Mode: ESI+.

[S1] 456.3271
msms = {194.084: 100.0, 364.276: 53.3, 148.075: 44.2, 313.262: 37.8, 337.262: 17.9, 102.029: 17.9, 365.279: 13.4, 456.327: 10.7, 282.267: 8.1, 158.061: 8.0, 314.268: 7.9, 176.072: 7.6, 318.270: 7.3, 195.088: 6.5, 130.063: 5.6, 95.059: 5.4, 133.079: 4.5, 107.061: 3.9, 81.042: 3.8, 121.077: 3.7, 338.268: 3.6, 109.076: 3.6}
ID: Tentative formulas, best first: C24H46N3O3S+, score 0.28. Elutes at 4.9 min.

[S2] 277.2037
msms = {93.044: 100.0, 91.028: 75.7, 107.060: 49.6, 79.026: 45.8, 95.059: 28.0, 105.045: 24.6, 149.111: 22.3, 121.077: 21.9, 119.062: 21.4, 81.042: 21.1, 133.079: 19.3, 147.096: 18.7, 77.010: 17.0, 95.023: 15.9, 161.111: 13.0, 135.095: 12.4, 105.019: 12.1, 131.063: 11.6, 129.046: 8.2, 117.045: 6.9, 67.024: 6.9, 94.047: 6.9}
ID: Fragments with one fitting formula: 117.045 C7H5N2+, 107.060 C6H7N2+, 105.045 C6H5N2+. Elutes at 4.9 min.

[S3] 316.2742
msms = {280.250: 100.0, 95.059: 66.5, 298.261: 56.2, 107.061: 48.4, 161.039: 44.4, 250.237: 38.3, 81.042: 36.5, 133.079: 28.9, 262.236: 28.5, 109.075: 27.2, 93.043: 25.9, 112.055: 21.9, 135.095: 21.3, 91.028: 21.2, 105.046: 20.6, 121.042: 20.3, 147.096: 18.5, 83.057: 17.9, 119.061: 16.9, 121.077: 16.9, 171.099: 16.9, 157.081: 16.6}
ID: Fragments with one fitting formula: 119.061 C7H7N2+, 109.075 C6H9N2+. Elutes at 4.5 min.

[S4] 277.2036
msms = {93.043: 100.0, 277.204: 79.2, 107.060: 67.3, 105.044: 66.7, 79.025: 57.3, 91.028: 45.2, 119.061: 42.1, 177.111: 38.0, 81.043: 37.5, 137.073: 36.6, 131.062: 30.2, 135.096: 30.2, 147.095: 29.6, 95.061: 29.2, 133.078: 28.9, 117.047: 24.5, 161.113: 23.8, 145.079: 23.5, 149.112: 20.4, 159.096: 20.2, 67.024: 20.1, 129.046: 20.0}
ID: Fragments with one fitting formula: 119.061 C7H7N2+, 107.060 C6H7N2+, 105.044 C6H5N2+, 95.061 C5H7N2+. Elutes at 4.7 min.

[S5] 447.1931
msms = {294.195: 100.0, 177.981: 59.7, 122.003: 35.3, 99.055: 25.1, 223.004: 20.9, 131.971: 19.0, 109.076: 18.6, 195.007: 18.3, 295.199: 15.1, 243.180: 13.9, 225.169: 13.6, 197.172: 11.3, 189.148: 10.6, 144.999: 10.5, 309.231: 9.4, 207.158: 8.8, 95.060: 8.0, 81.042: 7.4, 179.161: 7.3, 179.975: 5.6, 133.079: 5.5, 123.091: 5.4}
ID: Fragments with one fitting formula: 123.091 C7H11N2+, 109.076 C6H9N2+, 99.055 C4H7N2O+, 95.060 C5H7N2+. Elutes at 4.5 min.

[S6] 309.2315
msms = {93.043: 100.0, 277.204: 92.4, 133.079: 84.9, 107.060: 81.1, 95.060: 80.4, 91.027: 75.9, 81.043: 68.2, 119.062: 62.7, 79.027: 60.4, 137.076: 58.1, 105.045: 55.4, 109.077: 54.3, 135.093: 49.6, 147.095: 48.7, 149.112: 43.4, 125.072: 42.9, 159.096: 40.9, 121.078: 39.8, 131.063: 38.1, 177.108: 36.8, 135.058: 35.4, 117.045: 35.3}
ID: Neutral losses: CH4O to 277.204. Fragments with one fitting formula: 117.045 C7H5N2+, 109.077 C6H9N2+, 107.060 C6H7N2+, 105.045 C6H5N2+, 95.060 C5H7N2+. Elutes at 4.7 min.

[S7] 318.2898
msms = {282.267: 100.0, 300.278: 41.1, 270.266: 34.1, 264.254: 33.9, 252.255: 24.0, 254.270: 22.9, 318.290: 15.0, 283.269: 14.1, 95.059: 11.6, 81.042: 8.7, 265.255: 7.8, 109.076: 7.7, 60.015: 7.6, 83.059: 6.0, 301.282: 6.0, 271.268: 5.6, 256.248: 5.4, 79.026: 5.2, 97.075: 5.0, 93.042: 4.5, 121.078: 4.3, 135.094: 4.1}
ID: Neutral losses: H2O to 300.278. Fragments with one fitting formula: 109.076 C6H9N2+. Elutes at 4.6 min.

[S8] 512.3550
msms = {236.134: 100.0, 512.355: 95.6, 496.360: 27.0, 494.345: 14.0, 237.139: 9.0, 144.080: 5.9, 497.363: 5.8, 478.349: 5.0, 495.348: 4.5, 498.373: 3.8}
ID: Neutral losses: H2O to 494.345. Fragments with one fitting formula: 144.080 C10H10N+. Elutes at 4.4 min.

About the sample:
Source given for the study: Several mushrooms species
MS platform: impact HD
Study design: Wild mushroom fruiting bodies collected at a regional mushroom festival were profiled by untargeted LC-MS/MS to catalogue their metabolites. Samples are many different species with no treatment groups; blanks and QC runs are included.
Extract: methanol
Material: mushroom fruiting body tissue
Setting: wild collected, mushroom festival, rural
Data set: Mount Pisgah Mushrooms 2019 Samples
